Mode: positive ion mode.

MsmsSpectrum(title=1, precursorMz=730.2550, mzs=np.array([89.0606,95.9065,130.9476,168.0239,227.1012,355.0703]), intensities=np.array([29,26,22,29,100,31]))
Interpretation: Small ions: 89.0606 C4H9O2+. Ranked ion formulas (unconfirmed): C42H43Cl2FNO5+ 0.10. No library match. Eluted at 5.9 min. CE 25.

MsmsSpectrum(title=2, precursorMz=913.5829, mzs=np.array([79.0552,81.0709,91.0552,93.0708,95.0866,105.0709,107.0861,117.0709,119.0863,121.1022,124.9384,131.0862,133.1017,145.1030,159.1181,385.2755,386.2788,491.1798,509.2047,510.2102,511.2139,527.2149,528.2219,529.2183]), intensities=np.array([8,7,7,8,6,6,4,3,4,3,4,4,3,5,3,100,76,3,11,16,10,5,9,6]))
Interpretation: Small ions: 145.1030 C11H13+, 105.0709 C8H9+, 95.0866 C7H11+, 93.0708 C7H9+, 91.0552 C7H7+, 81.0709 C6H9+, 79.0552 C6H7+. Formula: undetermined. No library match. Eluted at 5.9 min. CE 25.

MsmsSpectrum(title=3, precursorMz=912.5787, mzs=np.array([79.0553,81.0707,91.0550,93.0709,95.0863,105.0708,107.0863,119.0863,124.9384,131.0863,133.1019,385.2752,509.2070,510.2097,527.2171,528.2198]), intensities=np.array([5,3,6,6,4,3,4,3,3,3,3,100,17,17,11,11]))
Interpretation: Best ion formula, uncertain: C52H83NO10P+. The spectrum may be mixed. Eluted at 6.0 min. CE 25.
Annotated peaks: 528.2198: C28H35NO7P+; 510.2097: C28H33NO6P+; 385.2752: C18H42O6P+; 93.0709: C7H9+; 91.0550: C7H7+; 79.0553: C6H7+

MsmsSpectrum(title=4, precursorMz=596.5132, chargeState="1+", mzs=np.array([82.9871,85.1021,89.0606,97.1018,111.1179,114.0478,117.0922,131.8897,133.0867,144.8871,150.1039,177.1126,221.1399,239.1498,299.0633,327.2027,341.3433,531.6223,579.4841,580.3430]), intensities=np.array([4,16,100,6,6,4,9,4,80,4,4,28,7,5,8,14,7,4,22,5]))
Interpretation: [M+NH4]+ of C32H66O8; a weak lead is CCCCCCCCCCCCCCCCCCOCCOCCOCCOCCOCCOCCOCCO or something close to it. Likely class: Organooxygen compounds. Estimated probability 0.56. Eluted at 6.0 min. CE 25.
Annotated peaks: 117.0922: C6H13O2+; 111.1179: C8H15+; 97.1018: C7H13+; 85.1021: C6H13+
Possible structures for C32H66O8 [M+NH4]+ (probability): CCCCCCCCCCCCCCCCCCOCCOCCOCCOCCOCCOCCOCCO, p=56%; none of these, p=44%

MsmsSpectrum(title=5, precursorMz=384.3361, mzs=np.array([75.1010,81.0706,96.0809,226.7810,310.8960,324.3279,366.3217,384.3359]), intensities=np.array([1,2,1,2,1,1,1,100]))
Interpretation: Composition C27H43O+; not identified further. The selected precursor is its M+1 isotope peak. Eluted at 6.0 min. CE 25.

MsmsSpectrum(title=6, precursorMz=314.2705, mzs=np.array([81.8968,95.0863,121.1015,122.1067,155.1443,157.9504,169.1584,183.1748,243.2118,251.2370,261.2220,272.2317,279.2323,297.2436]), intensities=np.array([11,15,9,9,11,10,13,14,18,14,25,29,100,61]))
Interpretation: Composition C18H36NO3+; not identified further. This ion alone may not settle the call. Eluted at 6.1 min. CE 25.

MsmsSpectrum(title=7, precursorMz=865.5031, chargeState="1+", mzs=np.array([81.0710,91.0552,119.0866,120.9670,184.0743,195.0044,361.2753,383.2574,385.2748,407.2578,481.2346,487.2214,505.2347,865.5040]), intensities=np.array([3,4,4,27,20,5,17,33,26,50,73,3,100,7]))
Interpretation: Composition C48H75NaO10P+; not identified further. Eluted at 6.2 min. CE 25.

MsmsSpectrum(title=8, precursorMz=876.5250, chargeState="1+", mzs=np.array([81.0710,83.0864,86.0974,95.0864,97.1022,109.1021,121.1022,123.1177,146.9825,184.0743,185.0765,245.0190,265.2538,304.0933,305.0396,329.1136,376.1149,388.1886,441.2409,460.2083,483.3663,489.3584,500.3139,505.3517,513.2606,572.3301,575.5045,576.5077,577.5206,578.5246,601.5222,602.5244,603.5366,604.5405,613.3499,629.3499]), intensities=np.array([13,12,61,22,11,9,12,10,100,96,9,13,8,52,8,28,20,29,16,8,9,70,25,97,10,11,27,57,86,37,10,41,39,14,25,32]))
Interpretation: Small ions: 123.1177 C9H15+, 121.1022 C9H13+, 109.1021 C8H13+, 97.1022 C7H13+, 95.0864 C7H11+, 86.0974 C5H12N+, 83.0864 C6H11+, 81.0710 C6H9+. Formula: undetermined. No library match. Eluted at 6.3 min. CE 25.

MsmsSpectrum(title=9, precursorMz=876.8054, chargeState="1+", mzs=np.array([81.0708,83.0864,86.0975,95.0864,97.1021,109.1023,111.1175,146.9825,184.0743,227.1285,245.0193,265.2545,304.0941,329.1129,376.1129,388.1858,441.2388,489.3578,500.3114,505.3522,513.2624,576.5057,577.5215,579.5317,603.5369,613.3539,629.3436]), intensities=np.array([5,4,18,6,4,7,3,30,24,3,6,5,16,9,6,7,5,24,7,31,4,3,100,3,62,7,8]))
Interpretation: Composition C55H106NO6+; not identified further. Eluted at 6.3 min. CE 25.

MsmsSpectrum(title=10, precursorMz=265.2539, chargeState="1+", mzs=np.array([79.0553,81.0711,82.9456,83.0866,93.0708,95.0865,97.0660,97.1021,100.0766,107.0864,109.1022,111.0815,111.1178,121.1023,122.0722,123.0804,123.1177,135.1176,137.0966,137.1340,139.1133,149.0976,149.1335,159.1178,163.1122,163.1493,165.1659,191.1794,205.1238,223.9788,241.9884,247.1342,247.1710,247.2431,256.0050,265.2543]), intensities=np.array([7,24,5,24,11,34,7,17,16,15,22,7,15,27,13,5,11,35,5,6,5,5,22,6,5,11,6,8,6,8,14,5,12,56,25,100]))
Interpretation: Composition C18H33O+; not identified further. Likely class: Fatty Acyls. Possibly formed in the source. Estimated probability 1.00. Eluted at 6.3 min. CE 25.
Annotated peaks: 265.2543: precursor; 165.1659: C12H21+ loss of C6H12O; 163.1493: C12H19+ loss of C6H14O; 149.1335: C11H17+ loss of C7H16O; 139.1133: C9H15O+ loss of C9H18; 137.1340: C10H17+ loss of C8H16O; 137.0966: C9H13O+ loss of C9H20; 135.1176: C10H15+ loss of C8H18O; 123.1177: C9H15+ loss of C9H18O; 121.1023: C9H13+ loss of C9H20O; 111.1178: C8H15+ loss of C10H18O; 111.0815: C7H11O+ loss of C11H22; 109.1022: C8H13+ loss of C10H20O; 107.0864: C8H11+ loss of C10H22O; 97.1021: C7H13+ loss of C11H20O; 97.0660: C6H9O+ loss of C12H24; 95.0865: C7H11+ loss of C11H22O; 93.0708: C7H9+ loss of C11H24O; 83.0866: C6H11+ loss of C12H22O; 81.0711: C6H9+ loss of C12H24O; 79.0553: C6H7+ loss of C12H26O

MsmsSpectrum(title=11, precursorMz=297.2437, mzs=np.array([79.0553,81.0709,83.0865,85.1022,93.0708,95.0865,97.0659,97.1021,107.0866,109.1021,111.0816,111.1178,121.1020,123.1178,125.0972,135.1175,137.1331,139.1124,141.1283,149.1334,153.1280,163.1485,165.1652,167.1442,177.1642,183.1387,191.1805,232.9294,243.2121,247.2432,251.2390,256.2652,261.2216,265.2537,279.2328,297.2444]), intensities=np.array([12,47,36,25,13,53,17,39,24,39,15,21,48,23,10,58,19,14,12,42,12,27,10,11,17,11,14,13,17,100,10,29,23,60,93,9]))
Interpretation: Composition C18H33O3+; not identified further. Estimated probability 0.99. The spectrum may be mixed. Eluted at 6.3 min. CE 25.
Annotated peaks: 297.2444: precursor; 251.2390: C17H31O+ loss of CH2O2; 243.2121: C18H27+ loss of 3 H2O; 191.1805: C14H23+ loss of C4H10O3; 183.1387: C11H19O2+ loss of C7H14O; 167.1442: C11H19O+ loss of C7H14O2; 165.1652: C12H21+ loss of C6H12O3; 153.1280: C10H17O+ loss of C8H16O2; 149.1334: C11H17+ loss of C7H16O3; 141.1283: C9H17O+ loss of C9H16O2; 139.1124: C9H15O+ loss of C9H18O2; 137.1331: C10H17+ loss of C8H16O3; 135.1175: C10H15+ loss of C8H18O3; 125.0972: C8H13O+ loss of C10H20O2; 123.1178: C9H15+ loss of C9H18O3; 121.1020: C9H13+ loss of C9H20O3; 111.1178: C8H15+ loss of C10H18O3; 111.0816: C7H11O+ loss of C11H22O2; 109.1021: C8H13+ loss of C10H20O3; 107.0866: C8H11+ loss of C10H22O3; 97.1021: C7H13+; 97.0659: C6H9O+; 95.0865: C7H11+; 93.0708: C7H9+; 85.1022: C6H13+; 83.0865: C6H11+; 81.0709: C6H9+; 79.0553: C6H7+
Possible structures for C18H34O4 [M+H-H2O]+ (probability): Octadecanedioic acid, O=C(O)CCCCCCCCCCCCCCCCC(=O)O, p=6%; 3-decanoyloxyoctanoic acid, CCCCCCCCCC(=O)OC(CCCCC)CC(=O)O, p=5%; none of these, p=89%

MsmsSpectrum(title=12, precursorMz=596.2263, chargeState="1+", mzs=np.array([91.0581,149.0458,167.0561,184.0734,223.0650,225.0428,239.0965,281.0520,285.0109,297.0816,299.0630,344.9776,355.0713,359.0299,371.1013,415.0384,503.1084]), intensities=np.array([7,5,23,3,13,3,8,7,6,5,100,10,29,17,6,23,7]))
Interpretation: Reads as siloxane background ion. Estimated probability 0.95. Eluted at 6.3 min. CE 25.

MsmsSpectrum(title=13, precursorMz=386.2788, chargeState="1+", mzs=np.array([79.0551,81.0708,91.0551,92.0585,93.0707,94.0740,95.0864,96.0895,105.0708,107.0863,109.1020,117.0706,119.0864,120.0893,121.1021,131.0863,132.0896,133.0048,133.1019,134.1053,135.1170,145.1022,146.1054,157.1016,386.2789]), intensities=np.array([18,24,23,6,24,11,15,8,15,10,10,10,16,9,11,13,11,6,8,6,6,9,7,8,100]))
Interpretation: Likely formula C25H38O4 ([M+H-H2O]+, ion C25H37O3+). The selected precursor is its M+1 isotope peak. Estimated probability 0.75. Eluted at 6.4 min. CE 25.

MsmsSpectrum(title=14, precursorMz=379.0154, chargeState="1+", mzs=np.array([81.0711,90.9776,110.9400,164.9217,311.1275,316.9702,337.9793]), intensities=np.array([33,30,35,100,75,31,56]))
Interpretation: Reads as inorganic or metal-containing ion. Estimated probability 0.65. Eluted at 6.4 min. CE 25.

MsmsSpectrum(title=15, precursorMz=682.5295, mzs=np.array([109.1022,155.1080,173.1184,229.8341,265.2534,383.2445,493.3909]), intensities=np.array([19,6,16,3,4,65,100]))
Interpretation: Best ion formula, uncertain: C39H72NO8+. Eluted at 6.4 min. CE 25.
Annotated peaks: 493.3909: C30H53O5+ loss of C9H19NO3; 383.2445: C21H35O6+; 173.1184: C9H17O3+; 155.1080: C9H15O2+; 109.1022: C8H13+

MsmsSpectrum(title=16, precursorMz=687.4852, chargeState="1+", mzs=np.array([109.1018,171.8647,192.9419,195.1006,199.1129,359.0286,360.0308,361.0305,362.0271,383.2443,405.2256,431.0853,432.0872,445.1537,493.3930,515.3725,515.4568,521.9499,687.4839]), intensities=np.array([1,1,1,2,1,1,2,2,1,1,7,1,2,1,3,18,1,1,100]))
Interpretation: Composition C39H68NaO8+; not identified further. This ion alone may not settle the call. Eluted at 6.4 min. CE 25.

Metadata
Acquired on: Thermo Q Exactive Plus Orbitrap
Method: positive mode, reversed phase C18
Run type: pooled QC
This injection: material: Liver; chromatography: Reversed phase; ACQUITY UPLC CSH C18 (100 x 2.1mm,1.7um)
Title: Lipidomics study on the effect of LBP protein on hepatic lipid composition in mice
